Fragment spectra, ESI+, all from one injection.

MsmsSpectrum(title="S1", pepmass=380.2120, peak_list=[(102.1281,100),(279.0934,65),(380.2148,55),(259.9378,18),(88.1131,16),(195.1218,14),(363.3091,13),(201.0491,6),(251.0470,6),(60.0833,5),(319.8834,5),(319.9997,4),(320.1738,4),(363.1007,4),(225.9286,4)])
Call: Small ions: 102.1281 C6H16N+. Candidate ion formulas, none certain: C26H26N3+, score 0.13. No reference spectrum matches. Retention 16.8 min.

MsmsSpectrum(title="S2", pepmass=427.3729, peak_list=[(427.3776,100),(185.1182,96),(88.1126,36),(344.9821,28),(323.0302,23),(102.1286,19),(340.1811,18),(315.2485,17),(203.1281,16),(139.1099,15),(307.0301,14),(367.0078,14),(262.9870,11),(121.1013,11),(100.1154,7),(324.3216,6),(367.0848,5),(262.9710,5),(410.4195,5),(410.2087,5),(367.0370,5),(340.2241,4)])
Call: Small ions: 121.1013 C9H13+, 102.1286 C6H16N+, 88.1126 C5H14N+. No confident formula. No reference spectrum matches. Retention 16.9 min.

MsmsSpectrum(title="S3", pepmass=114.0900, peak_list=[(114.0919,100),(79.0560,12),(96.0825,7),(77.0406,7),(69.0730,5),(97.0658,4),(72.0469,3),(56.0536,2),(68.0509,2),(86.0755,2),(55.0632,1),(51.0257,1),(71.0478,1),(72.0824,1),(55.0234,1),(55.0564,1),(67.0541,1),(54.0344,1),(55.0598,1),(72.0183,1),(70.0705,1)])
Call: Small ions: 67.0541 C5H7+. No confident formula. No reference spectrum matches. Retention 18.0 min.

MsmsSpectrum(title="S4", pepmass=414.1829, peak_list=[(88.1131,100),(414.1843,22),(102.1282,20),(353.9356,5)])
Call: Small ions: 102.1282 C6H16N+, 88.1131 C5H14N+. Candidate ion formulas, none certain: C23H29NO4P+, score 0.25. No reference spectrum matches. Retention 19.7 min.

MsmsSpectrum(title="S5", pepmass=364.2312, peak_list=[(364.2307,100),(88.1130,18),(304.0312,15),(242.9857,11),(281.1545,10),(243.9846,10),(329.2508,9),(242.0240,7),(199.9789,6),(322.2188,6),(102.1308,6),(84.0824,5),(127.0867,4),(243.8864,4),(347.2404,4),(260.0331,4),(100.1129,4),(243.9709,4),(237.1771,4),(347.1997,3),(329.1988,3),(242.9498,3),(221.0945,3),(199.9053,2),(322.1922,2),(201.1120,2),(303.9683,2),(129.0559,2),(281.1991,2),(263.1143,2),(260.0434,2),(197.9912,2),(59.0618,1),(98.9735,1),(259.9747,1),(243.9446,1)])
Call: Small ions: 100.1129 C6H14N+, 88.1130 C5H14N+. No confident formula. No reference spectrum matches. Retention 19.8 min.

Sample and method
Organism: Rattus norvegicus
Run details: method: RP LC-QTOF; material: plasma
Title: Metabolomics Workbench ST000759 - GNPS - Age and exercise effect on metabolomics in rats
